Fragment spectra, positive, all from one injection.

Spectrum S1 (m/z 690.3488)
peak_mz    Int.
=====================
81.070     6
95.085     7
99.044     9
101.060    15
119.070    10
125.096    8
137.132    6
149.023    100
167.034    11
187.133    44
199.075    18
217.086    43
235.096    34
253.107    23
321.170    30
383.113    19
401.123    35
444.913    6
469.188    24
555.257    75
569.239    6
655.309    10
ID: Formula candidates: C36H52NO12+ (score 0.60, explains 86%). If C36H52NO12+: fragments: 555.257 C31H39O9+, 401.123 C21H21O8+, 383.113 C21H19O7+, 321.170 C18H25O5+, 253.107 C13H17O5+, 235.096 C13H15O4+, 217.086 C13H13O3+, 199.075 C13H11O2+, 187.133 C10H19O3+, 167.034 C8H7O4+, 149.023 C8H5O3+, 137.132 C10H17+, 125.096 C8H13O+, 119.070 C5H11O3+, 101.060 C5H9O2+, 99.044 C5H7O2+, 95.085 C7H11+, 81.070 C6H9+. Eluted at 6.9 min.

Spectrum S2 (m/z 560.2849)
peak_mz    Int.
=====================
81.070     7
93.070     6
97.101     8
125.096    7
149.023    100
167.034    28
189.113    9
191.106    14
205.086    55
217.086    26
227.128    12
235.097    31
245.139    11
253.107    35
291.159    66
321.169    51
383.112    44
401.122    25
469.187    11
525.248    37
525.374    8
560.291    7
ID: Ion formula probably C30H42NO9+. Confidence 0.61. Eluted at 6.9 min.
Fragment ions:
81.070: C6H9+
93.070: C7H9+
97.101: C7H13+
125.096: C8H13O+
149.023: C8H5O3+
167.034: C8H7O4+
189.113: C9H17O4+
191.106: C12H15O2+
205.086: C12H13O3+
217.086: C13H13O3+
227.128: C12H19O4+
235.097: C13H15O4+
245.139: C12H21O5+
253.107: C13H17O5+
291.159: C17H23O4+
321.169: C18H25O5+
401.122: C21H21O8+
525.248: C30H37O8+
560.291: C30H42NO9+ precursor

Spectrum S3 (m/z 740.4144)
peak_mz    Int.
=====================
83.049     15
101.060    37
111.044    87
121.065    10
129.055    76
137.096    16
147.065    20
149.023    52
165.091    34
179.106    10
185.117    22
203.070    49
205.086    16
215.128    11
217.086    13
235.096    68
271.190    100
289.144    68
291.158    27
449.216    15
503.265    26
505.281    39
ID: Small ions: 165.091 C10H13O2+, 147.065 C6H11O4+, 137.096 C9H13O+, 129.055 C6H9O3+, 121.065 C8H9O+, 111.044 C6H7O2+, 101.060 C5H9O2+, 83.049 C5H7O+. Formula candidates: C38H63NO11P+ (score 0.14, explains 100%). Eluted at 7.1 min.

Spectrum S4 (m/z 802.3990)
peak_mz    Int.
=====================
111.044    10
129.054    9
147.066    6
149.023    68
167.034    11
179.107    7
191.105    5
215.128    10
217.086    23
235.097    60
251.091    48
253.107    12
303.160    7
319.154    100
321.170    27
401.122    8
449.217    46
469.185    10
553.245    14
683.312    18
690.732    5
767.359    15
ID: Small ions: 147.066 C7H7N4+, 129.054 C6H9O3+, 111.044 C6H7O2+. Eluted at 7.1 min.

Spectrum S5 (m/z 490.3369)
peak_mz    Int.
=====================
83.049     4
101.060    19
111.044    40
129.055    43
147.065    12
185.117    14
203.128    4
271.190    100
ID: Formula candidates: C25H48NO8+ (score 0.82, explains 100%). If C25H48NO8+: assigned ions: 271.190 C15H27O4+, 185.117 C10H17O3+, 147.065 C6H11O4+, 129.055 C6H9O3+, 111.044 C6H7O2+, 101.060 C5H9O2+. Eluted at 7.1 min.

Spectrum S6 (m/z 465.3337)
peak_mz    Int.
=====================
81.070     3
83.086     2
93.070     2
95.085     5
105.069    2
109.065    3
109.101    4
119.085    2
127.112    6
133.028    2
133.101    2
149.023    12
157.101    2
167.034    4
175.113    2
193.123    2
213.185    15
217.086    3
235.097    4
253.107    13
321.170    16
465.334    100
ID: Ion formula probably C29H46NaO3+. This ion alone may not settle the call. Confidence 0.86. Eluted at 7.1 min.
Fragment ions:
81.070: C6H9+
83.086: C6H11+
93.070: C7H9+
95.085: C7H11+
105.069: C8H9+
109.065: C7H9O+
109.101: C8H13+
119.085: C9H11+
127.112: C8H15O+
133.028: C8H5O2+
133.101: C10H13+
149.023: C8H5O3+
157.101: C12H13+
175.113: C12H15O+
193.123: C12H17O2+
213.185: C13H25O2+
217.086: C13H13O3+
465.334: C29H46NaO3+ precursor

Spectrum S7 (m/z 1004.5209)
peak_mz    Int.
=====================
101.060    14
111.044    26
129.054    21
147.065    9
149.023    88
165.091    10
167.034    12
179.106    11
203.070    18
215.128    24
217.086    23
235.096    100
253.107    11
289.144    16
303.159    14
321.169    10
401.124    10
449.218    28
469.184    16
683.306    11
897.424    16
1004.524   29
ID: Small ions: 165.091 C10H13O2+, 129.054 C6H9O3+, 111.044 C6H7O2+, 101.060 C5H9O2+. Eluted at 7.2 min.

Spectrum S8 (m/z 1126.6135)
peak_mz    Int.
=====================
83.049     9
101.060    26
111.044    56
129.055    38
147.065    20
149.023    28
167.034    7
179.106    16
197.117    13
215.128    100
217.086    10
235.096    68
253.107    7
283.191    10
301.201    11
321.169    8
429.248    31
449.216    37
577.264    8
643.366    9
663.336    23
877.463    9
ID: Small ions: 147.065 C6H11O4+, 129.055 C6H9O3+, 111.044 C6H7O2+, 101.060 C5H9O2+, 83.049 C5H7O+. Eluted at 7.2 min.

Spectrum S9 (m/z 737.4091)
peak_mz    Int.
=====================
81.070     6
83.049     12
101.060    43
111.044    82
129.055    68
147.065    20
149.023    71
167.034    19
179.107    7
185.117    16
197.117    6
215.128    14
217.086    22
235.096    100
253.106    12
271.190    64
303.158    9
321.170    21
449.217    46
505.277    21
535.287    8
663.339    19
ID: Small ions: 147.065 C6H11O4+, 129.055 C6H9O3+, 111.044 C6H7O2+, 101.060 C5H9O2+, 83.049 C5H7O+, 81.070 C6H9+. Eluted at 7.3 min.

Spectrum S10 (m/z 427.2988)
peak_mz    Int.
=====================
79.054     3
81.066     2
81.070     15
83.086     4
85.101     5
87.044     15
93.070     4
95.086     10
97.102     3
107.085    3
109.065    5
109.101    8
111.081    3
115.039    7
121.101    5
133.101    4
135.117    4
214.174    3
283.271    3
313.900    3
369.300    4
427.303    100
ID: Small ions: 135.117 C10H15+, 133.101 C10H13+, 121.101 C9H13+, 115.039 C5H7O3+, 111.081 C7H11O+, 109.101 C8H13+, 109.065 C7H9O+, 107.085 C8H11+, 97.102 C7H13+, 95.086 C7H11+, 93.070 C7H9+, 87.044 C4H7O2+, 85.101 C6H13+, 83.086 C6H11+, 81.070 C6H9+, 79.054 C6H7+. Formula candidates: C23H43N2O3S+ (score 0.48, explains 85%). Eluted at 7.3 min.

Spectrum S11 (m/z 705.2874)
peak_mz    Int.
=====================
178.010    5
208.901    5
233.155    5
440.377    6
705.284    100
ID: Ion formula probably C37H46NaO12+. This ion alone may not settle the call. Eluted at 7.4 min.

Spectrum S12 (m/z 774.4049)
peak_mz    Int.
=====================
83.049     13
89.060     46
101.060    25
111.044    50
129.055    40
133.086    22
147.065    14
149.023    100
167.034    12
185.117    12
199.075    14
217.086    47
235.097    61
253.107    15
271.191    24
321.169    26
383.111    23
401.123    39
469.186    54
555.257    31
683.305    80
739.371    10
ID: Small ions: 147.065 C6H11O4+, 133.086 C6H13O3+, 129.055 C6H9O3+, 111.044 C6H7O2+, 101.060 C5H9O2+, 89.060 C4H9O2+, 83.049 C5H7O+. Possible markers: 133.086 (polyethylene glycol unit), 89.060 (polyethylene glycol unit). Eluted at 7.5 min.

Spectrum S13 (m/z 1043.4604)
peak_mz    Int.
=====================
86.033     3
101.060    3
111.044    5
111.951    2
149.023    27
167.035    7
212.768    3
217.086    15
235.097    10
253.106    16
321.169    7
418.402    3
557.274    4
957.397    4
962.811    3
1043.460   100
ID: Small ions: 111.044 C6H7O2+, 101.060 C5H9O2+. Eluted at 7.6 min.

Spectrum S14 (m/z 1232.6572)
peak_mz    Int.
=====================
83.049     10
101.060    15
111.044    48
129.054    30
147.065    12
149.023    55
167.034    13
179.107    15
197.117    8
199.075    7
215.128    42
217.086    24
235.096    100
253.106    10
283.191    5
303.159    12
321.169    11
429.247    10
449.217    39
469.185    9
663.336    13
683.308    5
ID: Small ions: 147.065 C6H11O4+, 129.054 C6H9O3+, 111.044 C6H7O2+, 101.060 C5H9O2+, 83.049 C5H7O+. Eluted at 7.8 min.

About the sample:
Source given for the study: Homo sapiens
Acquired on: Q Exactive
Setting: house
Material: surface swab
Extract: ethanol
Dataset: Homechem LCMS data
